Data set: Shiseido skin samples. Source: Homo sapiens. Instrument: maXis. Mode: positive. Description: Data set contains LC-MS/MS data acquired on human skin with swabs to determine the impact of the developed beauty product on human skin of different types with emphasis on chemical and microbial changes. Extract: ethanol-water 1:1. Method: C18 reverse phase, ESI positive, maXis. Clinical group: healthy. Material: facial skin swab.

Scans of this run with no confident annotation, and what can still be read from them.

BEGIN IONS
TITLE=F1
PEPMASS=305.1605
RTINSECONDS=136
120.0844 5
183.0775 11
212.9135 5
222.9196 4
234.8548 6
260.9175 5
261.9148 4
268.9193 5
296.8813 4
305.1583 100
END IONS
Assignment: Tentative composition C12H26NaO7+. This ion alone may not settle the call.

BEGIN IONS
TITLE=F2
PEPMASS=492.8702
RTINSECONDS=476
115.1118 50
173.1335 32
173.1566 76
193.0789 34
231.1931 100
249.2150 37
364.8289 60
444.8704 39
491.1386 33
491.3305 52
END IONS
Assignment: Losses from the precursor: CH4S to 444.8704. Formula: undetermined. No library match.

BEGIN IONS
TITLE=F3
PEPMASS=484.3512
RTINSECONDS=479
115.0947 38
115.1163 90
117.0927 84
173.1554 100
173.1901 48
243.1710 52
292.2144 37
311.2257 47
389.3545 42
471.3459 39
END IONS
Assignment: Low-mass fragments fit 173.1901 C11H25O+, 117.0927 C6H13O2+. Formula: undetermined. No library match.

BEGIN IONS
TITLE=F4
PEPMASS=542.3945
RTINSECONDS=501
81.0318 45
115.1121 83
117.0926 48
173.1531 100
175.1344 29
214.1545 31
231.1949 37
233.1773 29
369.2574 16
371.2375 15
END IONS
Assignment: Ranked ion formulas (unconfirmed): C32H52N3O4+ (score 0.09, explains 90%). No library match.

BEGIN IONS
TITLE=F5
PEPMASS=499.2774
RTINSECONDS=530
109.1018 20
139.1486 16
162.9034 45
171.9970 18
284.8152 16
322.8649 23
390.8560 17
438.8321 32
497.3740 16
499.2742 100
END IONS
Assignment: Low-mass fragments fit 139.1486 C10H19+, 109.1018 C8H13+. Formula: undetermined. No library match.

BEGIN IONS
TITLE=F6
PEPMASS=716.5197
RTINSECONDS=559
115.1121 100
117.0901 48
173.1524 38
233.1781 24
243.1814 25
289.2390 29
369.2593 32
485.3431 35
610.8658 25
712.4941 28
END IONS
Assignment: Ranked ion formulas (unconfirmed): C39H75NO8P+ (score 0.15, explains 82%). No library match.
